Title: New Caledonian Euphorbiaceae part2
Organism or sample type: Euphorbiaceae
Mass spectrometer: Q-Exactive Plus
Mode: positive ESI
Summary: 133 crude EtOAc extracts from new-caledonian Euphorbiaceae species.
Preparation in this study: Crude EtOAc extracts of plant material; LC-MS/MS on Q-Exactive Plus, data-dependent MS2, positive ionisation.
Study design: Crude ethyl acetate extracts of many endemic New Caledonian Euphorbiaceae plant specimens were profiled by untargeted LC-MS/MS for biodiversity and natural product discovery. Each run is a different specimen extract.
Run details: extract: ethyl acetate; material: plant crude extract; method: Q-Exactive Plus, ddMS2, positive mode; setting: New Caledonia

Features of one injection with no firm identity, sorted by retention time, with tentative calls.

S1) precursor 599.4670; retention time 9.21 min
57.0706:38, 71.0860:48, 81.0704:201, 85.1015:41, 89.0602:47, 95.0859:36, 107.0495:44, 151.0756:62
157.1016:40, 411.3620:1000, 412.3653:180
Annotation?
Low-mass fragments fit 151.0756 C9H11O2+, 81.0704 C6H9+.

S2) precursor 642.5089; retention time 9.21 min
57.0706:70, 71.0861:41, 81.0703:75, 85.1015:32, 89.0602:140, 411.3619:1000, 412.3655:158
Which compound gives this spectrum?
Low-mass fragments fit 89.0602 C4H9O2+, 81.0703 C6H9+.

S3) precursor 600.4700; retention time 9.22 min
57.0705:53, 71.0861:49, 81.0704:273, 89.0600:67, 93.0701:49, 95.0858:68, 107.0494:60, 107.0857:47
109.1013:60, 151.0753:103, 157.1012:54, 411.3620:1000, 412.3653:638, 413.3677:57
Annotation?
Likely formula C38H62O5 ([M+H]+, ion C38H63O5+). What was isolated is the M+1 isotope of that ion. Estimated probability 0.72.

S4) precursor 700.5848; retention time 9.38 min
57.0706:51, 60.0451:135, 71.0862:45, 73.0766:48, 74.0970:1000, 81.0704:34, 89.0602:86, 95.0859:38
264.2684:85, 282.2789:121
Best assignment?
Low-mass fragments fit 89.0602 C4H9O2+, 74.0970 C4H12N+.

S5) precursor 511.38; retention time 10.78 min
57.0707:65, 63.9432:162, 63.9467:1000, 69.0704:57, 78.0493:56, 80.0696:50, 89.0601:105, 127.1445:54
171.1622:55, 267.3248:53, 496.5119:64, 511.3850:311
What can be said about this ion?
Low-mass fragments fit 89.0601 C4H9O2+, 69.0704 C5H9+.
